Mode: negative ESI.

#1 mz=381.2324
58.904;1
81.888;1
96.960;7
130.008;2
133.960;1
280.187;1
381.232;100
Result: Tentative composition C18H37O6S-.
Annotated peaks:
381.232: precursor
280.187: C17H28OS-•
96.960: HO4S-

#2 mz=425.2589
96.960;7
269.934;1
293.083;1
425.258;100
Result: Likely formula C20H42O7S ([M-H]-, ion C20H41O7S-).
Annotated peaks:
425.258: precursor
96.960: HO4S-
Possible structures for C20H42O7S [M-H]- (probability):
0.40 2-[2-(2-tetradecoxyethoxy)ethoxy]ethyl hydrogen sulfate, CCCCCCCCCCCCCCOCCOCCOCCOS(=O)(=O)O
0.10 1,1,1-triethoxytetradecan-2-yl hydrogen sulfate, CCCCCCCCCCCCC(OS(=O)(=O)O)C(OCC)(OCC)OCC
0.08 1,1,2-triethoxytetradecan-2-yl hydrogen sulfate, CCCCCCCCCCCCC(OCC)(OS(=O)(=O)O)C(OCC)OCC
0.05 1,1,2-triethoxytetradecyl hydrogen sulfate, CCCCCCCCCCCCC(OCC)C(OCC)(OCC)OS(=O)(=O)O
0.04 1-[2-(2-dodecoxyethoxy)ethoxy]butan-2-yl hydrogen sulfate, CCCCCCCCCCCCOCCOCCOCC(CC)OS(=O)(=O)O
0.33 none of these

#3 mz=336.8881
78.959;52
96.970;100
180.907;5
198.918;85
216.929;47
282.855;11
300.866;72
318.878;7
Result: Reads as inorganic or metal-containing ion.

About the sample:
Organism: Homo sapiens
Instrument: Thermo Q Exactive Orbitrap
Study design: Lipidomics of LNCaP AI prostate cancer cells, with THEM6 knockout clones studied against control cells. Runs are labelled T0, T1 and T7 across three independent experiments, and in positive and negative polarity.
Method: negative polarity, reversed-phase C18
Extract: butanol-methanol (1:1)
Strain: LNCaP AI
Material: LNCaP AI cells
Run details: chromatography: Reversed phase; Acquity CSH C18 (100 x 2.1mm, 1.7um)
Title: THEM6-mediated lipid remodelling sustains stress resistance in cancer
